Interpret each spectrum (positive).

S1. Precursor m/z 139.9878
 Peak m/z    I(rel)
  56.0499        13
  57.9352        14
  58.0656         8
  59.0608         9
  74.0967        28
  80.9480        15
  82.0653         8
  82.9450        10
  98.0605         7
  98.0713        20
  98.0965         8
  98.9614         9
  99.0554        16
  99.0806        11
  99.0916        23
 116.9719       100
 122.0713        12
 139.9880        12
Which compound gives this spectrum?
Reads as nickel adduct ion (NiC4H6N2+). Observed at 5.8 min.

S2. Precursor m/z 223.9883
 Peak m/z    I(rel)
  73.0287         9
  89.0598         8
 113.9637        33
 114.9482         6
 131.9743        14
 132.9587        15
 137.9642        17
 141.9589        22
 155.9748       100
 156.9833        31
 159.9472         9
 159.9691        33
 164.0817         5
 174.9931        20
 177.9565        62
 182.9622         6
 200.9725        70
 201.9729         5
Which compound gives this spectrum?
Reads as inorganic or metal-containing ion. Observed at 5.8 min.

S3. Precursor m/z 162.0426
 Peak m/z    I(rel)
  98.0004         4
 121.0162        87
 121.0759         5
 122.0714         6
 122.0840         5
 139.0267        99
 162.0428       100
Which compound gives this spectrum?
Not annotated. Observed at 5.8 min.

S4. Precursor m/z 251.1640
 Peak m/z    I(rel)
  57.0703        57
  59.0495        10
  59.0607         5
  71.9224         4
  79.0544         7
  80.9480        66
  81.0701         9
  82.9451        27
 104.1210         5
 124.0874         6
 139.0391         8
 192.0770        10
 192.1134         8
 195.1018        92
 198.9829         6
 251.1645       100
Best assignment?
[M+H]+ of C15H22O3; best candidate, uncertain: 3,5-Di-Tert-Butyl-4-Hydroxybenzoic Acid, CC(C)(C)c1cc(C(=O)O)cc(C(C)(C)C)c1O. Observed at 5.7 min.
Structure candidates for C15H22O3 [M+H]+, most likely first: 3,5-Di-Tert-Butyl-4-Hydroxybenzoic Acid, CC(C)(C)c1cc(C(=O)O)cc(C(C)(C)C)c1O (0.70); something else (0.30)
Peaks: 57.0703: C4H9+ (loss of C11H14O3); 59.0495: C3H7O+ (loss of C12H16O2); 79.0544: C6H7+ (loss of C9H16O3); 81.0701: C6H9+ (loss of C9H14O3); 139.0391: C7H7O3+ (loss of C8H16); 195.1018: C11H15O3+ (loss of C4H8); 251.1645: precursor

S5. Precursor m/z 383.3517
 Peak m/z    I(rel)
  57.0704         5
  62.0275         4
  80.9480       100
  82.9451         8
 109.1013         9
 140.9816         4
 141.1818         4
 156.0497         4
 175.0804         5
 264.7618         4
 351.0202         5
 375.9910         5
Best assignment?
Composition C24H47O3+; not identified further. This scan alone may not settle the call. Much of the strong signal is not assigned to this ion. Observed at 5.8 min.

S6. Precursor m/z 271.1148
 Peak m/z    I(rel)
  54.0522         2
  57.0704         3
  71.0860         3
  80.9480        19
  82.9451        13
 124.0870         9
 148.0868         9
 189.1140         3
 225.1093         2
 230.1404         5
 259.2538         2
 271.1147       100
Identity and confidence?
Reads as inorganic or metal-containing ion. This scan alone may not settle the call. Observed at 5.8 min.

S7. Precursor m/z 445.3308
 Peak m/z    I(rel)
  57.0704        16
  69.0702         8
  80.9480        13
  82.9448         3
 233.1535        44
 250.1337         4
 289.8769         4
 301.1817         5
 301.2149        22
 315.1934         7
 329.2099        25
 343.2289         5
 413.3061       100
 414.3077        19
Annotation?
Ion C28H45O4+, likely [M+H]+ of C28H44O4; structure open. Observed at 5.8 min.
Peaks: 57.0704: C4H9+; 69.0702: C5H9+; 233.1535: C15H21O2+; 301.2149: C20H29O2+ (loss of C8H16O2); 329.2099: C21H29O3+ (loss of C7H16O); 413.3061: C27H41O3+ (loss of CH4O)

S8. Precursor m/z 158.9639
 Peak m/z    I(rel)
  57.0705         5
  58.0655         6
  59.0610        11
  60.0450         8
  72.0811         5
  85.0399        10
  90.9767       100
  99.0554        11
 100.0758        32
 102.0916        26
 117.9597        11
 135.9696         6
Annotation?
Unknown. Observed at 5.8 min.

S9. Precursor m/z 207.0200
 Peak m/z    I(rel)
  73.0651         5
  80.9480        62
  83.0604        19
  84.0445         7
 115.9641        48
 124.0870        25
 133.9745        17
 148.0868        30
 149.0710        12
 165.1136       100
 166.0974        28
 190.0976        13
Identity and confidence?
Unknown. Observed at 5.8 min.

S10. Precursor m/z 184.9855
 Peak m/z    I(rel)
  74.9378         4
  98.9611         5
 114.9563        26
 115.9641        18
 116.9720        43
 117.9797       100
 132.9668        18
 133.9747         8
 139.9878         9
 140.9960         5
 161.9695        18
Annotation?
Reads as inorganic or metal-containing ion. Observed at 5.9 min.

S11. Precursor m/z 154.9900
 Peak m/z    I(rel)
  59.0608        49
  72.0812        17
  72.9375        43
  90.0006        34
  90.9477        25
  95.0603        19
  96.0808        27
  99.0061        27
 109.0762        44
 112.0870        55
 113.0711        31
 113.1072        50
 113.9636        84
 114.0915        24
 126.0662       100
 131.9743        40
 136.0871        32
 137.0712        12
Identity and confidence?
Reads as iron adduct ion (FeC4H7N2O+). Observed at 5.8 min.

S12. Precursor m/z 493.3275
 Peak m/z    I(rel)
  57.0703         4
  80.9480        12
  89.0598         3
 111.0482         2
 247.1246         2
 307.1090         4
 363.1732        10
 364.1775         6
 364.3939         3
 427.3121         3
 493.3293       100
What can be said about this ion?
By mass alone: 89.0598 C4H9O2+, 57.0703 C4H9+. Observed at 5.8 min.

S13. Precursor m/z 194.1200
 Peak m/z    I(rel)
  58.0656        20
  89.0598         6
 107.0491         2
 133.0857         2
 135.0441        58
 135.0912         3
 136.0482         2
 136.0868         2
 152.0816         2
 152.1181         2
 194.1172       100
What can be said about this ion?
Ion C11H16NO2+, likely [M+H]+ of C11H15NO2; structure open. Observed at 5.8 min.
Peaks: 58.0656: C3H8N+ (loss of C8H8O2); 135.0441: C8H7O2+ (loss of C3H9N); 194.1172: precursor

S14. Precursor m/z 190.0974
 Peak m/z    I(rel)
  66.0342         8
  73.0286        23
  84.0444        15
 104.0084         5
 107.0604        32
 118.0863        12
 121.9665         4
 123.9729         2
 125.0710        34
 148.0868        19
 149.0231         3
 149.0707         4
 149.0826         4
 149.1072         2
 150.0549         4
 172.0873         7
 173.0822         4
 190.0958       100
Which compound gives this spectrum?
Mass differences fit H2O to 172.0873, C2H2O to 148.0868. By mass alone: 148.0868 C8H10N3+, 107.0604 C6H7N2+, 84.0444 C4H6NO+, 66.0342 C4H4N+. Observed at 5.9 min.

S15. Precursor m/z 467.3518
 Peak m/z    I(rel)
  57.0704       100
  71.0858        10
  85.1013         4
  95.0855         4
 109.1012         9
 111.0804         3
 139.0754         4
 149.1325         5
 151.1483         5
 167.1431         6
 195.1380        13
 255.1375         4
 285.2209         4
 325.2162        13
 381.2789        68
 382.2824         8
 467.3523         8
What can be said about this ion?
Tentative composition C31H47O3+. Observed at 5.9 min.
Peaks: 57.0704: C4H9+; 71.0858: C5H11+; 109.1012: C8H13+; 139.0754: C8H11O2+; 149.1325: C11H17+; 151.1483: C11H19+; 167.1431: C11H19O+; 195.1380: C12H19O2+; 325.2162: C22H29O2+ (loss of C9H18O); 381.2789: C26H37O2+ (loss of C5H10O); 467.3523: precursor

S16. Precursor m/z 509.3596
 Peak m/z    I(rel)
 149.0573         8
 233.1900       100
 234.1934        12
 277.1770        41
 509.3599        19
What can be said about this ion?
Tentative composition C31H50NaO4+. Observed at 5.8 min.
Peaks: 149.0573: C7H10NaO2+; 233.1900: C16H25O+; 277.1770: C15H26NaO3+; 509.3599: precursor

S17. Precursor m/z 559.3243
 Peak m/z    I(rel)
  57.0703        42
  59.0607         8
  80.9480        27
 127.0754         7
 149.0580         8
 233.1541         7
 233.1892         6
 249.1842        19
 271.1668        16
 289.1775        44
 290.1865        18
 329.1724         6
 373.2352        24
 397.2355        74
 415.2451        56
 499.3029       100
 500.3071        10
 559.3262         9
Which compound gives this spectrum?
Ion C30H48NaO8+, likely [M+Na]+ of C30H48O8; structure open. Observed at 5.7 min.
Peaks: 57.0703: C4H9+; 127.0754: C7H11O2+; 149.0580: C7H10NaO2+; 233.1541: C15H21O2+; 233.1892: C16H25O+; 249.1842: C16H25O2+; 271.1668: C16H24NaO2+; 289.1775: C16H26NaO3+; 329.1724: C18H26NaO4+; 373.2352: C21H34NaO4+ (loss of C9H14O4); 397.2355: C23H34NaO4+ (loss of C7H14O4); 415.2451: C23H36NaO5+ (loss of C7H12O3); 499.3029: C28H44NaO6+ (loss of C2H4O2); 559.3262: precursor

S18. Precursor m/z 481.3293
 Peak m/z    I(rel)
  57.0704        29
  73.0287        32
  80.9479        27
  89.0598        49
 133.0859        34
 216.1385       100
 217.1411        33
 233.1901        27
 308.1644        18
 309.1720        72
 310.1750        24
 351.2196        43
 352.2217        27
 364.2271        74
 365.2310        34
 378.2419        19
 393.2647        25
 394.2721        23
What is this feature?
By mass alone: 133.0859 C6H13O3+, 89.0598 C4H9O2+, 73.0287 C3H5O2+, 57.0704 C4H9+. Observed at 5.8 min.

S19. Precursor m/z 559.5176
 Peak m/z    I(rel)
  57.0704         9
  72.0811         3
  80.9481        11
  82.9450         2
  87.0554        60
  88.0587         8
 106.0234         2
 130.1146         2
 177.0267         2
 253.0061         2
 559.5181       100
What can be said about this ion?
[M+Na]+ of C34H68N2O2; a weak lead is N-[2-(hexadecanoylamino)ethyl]hexadecanamide, CCCCCCCCCCCCCCCC(=O)NCCNC(=O)CCCCCCCCCCCCCCC or something close to it. Class: Fatty Acyls. This ion alone may not settle the call. Observed at 5.7 min.
Peaks: 57.0704: C4H9+; 72.0811: C4H10N+; 87.0554: C3H7N2O+; 559.5181: precursor

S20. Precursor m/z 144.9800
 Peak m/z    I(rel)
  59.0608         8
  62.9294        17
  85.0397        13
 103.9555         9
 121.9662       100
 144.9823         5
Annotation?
Reads as inorganic or metal-containing ion. This scan alone may not settle the call. Observed at 5.8 min.

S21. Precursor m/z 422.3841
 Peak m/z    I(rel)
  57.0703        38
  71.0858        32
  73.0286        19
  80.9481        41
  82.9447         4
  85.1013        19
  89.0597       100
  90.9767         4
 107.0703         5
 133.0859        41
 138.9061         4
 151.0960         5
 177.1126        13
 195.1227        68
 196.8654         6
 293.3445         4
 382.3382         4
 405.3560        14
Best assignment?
[M+NH4]+ of C23H48O5; a weak lead is 2-[2-[2-(2-pentadecoxyethoxy)ethoxy]ethoxy]ethanol, CCCCCCCCCCCCCCCOCCOCCOCCOCCO or something close to it. Observed at 5.7 min.
Structure candidates for C23H48O5 [M+NH4]+, most likely first: 2-[2-[2-(2-pentadecoxyethoxy)ethoxy]ethoxy]ethanol, CCCCCCCCCCCCCCCOCCOCCOCCOCCO (0.69); something else (0.31)
Peaks: 57.0703: C4H9+; 71.0858: C5H11+; 73.0286: C3H5O2+; 85.1013: C6H13+; 107.0703: C4H11O3+; 151.0960: C6H15O4+; 195.1227: C8H19O5+; 405.3560: C23H49O5+ (loss of NH3)

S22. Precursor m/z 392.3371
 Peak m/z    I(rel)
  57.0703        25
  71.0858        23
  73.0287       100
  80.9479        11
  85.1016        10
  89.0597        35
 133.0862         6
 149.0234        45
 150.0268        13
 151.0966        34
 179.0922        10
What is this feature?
Ion C21H46NO5+, likely [M+NH4]+ of C21H42O5; structure open. Observed at 5.8 min.
Structure candidates for C21H42O5 [M+NH4]+, most likely first: CCCCCCCCCCCCCCOCCOCCOCCOC=O (in silico) (0.19); something else (0.81)
Peaks: 57.0703: C4H9+; 71.0858: C5H11+; 73.0287: C3H5O2+; 85.1016: C6H13+; 151.0966: C6H15O4+; 179.0922: C7H15O5+

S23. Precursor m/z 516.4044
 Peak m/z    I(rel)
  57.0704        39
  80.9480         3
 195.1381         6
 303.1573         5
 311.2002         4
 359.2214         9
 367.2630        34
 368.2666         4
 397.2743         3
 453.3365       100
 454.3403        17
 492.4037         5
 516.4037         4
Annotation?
Ion C32H54NO4+, likely [M+NH4]+ of C32H50O4; structure open. Observed at 5.7 min.
Peaks: 57.0704: C4H9+; 195.1381: C12H19O2+; 359.2214: C22H31O4+ (loss of C10H23N); 453.3365: C30H45O3+ (loss of C2H9NO); 516.4037: precursor

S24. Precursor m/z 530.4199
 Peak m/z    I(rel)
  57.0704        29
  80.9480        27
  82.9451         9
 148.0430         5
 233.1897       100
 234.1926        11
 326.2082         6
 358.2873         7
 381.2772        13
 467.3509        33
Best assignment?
Tentative composition C33H56NO4+. Observed at 5.8 min.
Peaks: 57.0704: C4H9+; 233.1897: C16H25O+; 467.3509: C31H47O3+ (loss of C2H9NO)

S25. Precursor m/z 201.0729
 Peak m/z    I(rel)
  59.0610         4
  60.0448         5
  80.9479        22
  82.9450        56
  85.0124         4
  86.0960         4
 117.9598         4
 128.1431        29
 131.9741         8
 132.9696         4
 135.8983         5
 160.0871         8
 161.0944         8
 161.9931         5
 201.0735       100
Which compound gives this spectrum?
Reads as inorganic or metal-containing ion. This scan alone may not settle the call. Observed at 5.8 min.

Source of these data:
Source given for the study: environmental samples
Acquired on: Q Exactive
Preparation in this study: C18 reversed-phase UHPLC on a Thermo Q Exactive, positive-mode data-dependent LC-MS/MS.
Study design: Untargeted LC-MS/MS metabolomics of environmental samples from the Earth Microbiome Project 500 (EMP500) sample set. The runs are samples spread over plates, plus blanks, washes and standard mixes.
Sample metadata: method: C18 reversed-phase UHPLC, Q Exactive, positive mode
Data set: EMP 500 Metabolomics
